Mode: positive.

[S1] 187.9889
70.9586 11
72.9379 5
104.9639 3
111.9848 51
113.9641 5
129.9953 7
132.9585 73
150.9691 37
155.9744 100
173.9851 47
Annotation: Likely inorganic or metal-containing ion. Estimated probability 0.80. tR 7.7 min.

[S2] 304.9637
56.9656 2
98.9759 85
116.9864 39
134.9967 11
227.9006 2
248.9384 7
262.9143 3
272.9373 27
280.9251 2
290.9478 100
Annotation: Likely inorganic or metal-containing ion. Estimated probability 0.80. tR 7.7 min.

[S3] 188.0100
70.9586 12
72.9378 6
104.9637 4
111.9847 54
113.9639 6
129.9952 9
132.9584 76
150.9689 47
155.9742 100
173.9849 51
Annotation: Likely inorganic or metal-containing ion. Estimated probability 0.65. tR 7.7 min.

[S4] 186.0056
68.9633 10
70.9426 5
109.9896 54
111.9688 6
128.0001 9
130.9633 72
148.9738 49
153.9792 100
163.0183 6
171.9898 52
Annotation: Likely inorganic or metal-containing ion. Estimated probability 0.80. tR 7.7 min.

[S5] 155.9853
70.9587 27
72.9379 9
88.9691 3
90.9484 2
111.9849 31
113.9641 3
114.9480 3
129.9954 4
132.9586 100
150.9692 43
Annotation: Likely inorganic or metal-containing ion. Estimated probability 0.80. tR 7.7 min.

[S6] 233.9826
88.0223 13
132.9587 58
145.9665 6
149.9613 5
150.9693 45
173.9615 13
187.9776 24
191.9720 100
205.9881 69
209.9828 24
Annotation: Likely inorganic or metal-containing ion. Estimated probability 0.80. tR 7.7 min.

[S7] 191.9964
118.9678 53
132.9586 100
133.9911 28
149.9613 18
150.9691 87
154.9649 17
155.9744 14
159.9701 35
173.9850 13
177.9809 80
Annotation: Likely inorganic or metal-containing ion. Estimated probability 0.80. tR 7.7 min.

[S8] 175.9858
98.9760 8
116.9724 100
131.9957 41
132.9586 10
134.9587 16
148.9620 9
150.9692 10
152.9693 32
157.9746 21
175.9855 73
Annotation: Likely inorganic or metal-containing ion. Estimated probability 0.80. tR 7.8 min.

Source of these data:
MS platform: Q Exactive
Run type: blank
Dataset: Tiny Earth JGI strains Batch 1
Keywords: Tiny Earth, JGI, Antibiotic Discovery
MassIVE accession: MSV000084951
